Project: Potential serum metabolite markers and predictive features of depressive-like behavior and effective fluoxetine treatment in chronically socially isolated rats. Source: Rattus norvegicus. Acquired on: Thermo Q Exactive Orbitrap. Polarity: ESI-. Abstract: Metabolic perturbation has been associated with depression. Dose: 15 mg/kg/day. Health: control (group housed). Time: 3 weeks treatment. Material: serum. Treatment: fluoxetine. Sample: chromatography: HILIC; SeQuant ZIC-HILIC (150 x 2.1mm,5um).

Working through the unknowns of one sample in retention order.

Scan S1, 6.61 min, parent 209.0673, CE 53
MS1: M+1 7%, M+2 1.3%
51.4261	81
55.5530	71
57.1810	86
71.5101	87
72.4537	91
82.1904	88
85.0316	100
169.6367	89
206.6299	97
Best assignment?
Best ion formula, uncertain: C7H13O7-. Another ion of the same compound would help confirm this. Much of the strong signal is not assigned to this ion.

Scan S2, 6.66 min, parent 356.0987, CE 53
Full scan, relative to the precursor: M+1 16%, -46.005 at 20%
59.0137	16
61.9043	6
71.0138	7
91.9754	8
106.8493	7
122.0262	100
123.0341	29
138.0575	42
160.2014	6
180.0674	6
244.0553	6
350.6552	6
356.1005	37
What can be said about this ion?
Best ion formula, uncertain: C15H18NO9-. Confidence 0.51.
Assigned peaks: 356.1005 precursor; 180.0674 C9H10NO3-; 138.0575 C7H8NO2-; 122.0262 C6H4NO2-; 71.0138 C3H3O2-; 59.0137 C2H3O2-

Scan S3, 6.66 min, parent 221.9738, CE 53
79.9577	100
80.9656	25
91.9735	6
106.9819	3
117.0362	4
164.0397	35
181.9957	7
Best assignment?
Likely inorganic or metal-containing ion. Confidence 0.80.

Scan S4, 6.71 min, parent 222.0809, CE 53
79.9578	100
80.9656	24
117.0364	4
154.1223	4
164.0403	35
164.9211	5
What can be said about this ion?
Likely calcium adduct ion: CaC10H16NO2-. Confidence 0.73. The spectrum may be mixed.

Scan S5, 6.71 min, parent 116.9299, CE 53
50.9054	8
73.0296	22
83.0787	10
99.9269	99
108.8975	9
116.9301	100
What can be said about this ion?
Likely inorganic or metal-containing ion. Confidence 0.65. The spectrum may be mixed.

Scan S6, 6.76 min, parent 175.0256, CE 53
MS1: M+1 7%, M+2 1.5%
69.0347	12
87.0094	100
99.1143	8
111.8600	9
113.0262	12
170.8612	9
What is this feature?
Best ion formula, uncertain: C6H7O6-. Confidence 0.86.
Assigned peaks: 87.0094 C3H3O3- loss of C3H4O3; 69.0347 C4H5O-

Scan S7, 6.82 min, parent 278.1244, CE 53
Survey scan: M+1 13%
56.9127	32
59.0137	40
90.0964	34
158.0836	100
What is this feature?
Likely formula C11H21NO7 ([M-H]-, ion C11H20NO7-). Confidence 0.73.
Ranked candidates for C11H21NO7 [M-H]-: CC(C)C(NCC(=O)C(O)C(O)C(O)CO)C(=O)O, p=47%; O=CCOCCCNC1C(O)OC(CO)C(O)C1O, p=11%; none of these, p=42%
Assigned peaks: 158.0836 C7H12NO3-; 59.0137 C2H3O2-

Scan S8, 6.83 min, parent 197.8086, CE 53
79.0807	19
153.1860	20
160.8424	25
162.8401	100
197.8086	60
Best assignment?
Likely inorganic or metal-containing ion. Confidence 0.65.

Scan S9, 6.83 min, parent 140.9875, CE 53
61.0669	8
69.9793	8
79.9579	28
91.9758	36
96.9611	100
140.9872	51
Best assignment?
Likely inorganic or metal-containing ion. Confidence 0.80.

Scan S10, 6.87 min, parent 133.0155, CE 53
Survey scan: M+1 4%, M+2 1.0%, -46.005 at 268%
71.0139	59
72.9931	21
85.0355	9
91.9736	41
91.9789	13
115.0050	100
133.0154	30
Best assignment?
Losses from the precursor: H2O to 115.0050.

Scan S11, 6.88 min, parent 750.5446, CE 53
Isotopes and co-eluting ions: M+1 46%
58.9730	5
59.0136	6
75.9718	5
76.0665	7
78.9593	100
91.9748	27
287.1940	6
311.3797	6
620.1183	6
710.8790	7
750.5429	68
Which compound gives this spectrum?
Ranked ion formulas (unconfirmed): C43H77NO7P- (score 0.73, explains 65%). Top candidate: [M-H]- of C43H78NO7P. Under C43H77NO7P-: fragments: 78.9593 O3P-, 59.0136 C2H3O2-.

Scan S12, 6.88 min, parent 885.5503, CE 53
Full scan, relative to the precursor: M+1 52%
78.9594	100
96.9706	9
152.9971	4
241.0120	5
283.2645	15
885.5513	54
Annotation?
Likely the lipid PI 38:4 (C47H83O13P, [M-H]-). Confidence 0.82.
Assigned peaks: 885.5513 precursor; 283.2645 C18H35O2-; 241.0120 C6H10O8P-; 152.9971 C3H6O5P-; 96.9706 H2O4P-; 78.9594 O3P-

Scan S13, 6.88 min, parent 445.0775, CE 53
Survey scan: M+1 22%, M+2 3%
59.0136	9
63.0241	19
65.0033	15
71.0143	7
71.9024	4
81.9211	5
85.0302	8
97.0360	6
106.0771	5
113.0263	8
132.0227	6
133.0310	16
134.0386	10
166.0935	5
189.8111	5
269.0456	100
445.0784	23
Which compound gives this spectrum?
[M-H]- of C21H18O11; a weak lead is apigenin-7-O-glucuronide, O=C(O)C1OC(Oc2cc(O)c3c(=O)cc(-c4ccc(O)cc4)oc3c2)C(O)C(O)C1O or something close to it. Confidence 0.62.
Ranked candidates for C21H18O11 [M-H]-: O=C(O)C1OC(Oc2cc(O)c3c(=O)c(-c4ccc(O)cc4)coc3c2)C(O)C(O)C1O, p=7%; apigenin-7-O-glucuronide, O=C(O)C1OC(Oc2cc(O)c3c(=O)cc(-c4ccc(O)cc4)oc3c2)C(O)C(O)C1O, p=4%; none of these, p=89%
Assigned peaks: 445.0784 precursor; 269.0456 C15H9O5-; 134.0386 C8H6O2-•; 85.0302 C4H5O2-; 71.0143 C3H3O2-; 65.0033 C4HO-; 63.0241 C5H3-; 59.0136 C2H3O2-

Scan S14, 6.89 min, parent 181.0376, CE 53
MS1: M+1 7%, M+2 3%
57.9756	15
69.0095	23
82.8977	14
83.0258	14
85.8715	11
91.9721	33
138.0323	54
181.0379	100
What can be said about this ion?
Losses from the precursor: HNCO to 138.0323.

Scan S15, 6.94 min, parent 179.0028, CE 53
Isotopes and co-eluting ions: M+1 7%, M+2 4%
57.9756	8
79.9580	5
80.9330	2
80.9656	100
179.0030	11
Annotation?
Likely inorganic or metal-containing ion. Confidence 0.80.

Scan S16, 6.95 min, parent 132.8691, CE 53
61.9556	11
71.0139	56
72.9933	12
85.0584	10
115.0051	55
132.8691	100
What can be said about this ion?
Not annotated. The spectrum may be mixed.

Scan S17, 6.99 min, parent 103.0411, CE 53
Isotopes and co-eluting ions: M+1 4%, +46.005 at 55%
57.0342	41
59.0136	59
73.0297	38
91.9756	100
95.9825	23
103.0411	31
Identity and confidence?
Unassigned.

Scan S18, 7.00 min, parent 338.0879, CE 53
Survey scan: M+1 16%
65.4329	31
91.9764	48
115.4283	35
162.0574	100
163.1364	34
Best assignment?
Likely formula C15H17NO8 ([M-H]-, ion C15H16NO8-). A better scan would help confirm this. Confidence 0.71.
Assigned peaks: 162.0574 C9H8NO2-

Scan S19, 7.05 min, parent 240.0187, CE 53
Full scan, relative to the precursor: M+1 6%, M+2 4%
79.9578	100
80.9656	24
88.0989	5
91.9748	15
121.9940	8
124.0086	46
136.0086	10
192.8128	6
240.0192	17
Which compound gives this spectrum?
Best ion formula, uncertain: C6H10NO7S-. Confidence 0.50.
Ranked candidates for C6H11NO7S [M-H]-: COC(=O)C(O)C(=O)NCCS(=O)(=O)O (in silico), p=14%; none of these, p=86%
Assigned peaks: 240.0192 precursor; 136.0086 C3H6NO3S-; 124.0086 C2H6NO3S-; 80.9656 HO3S-
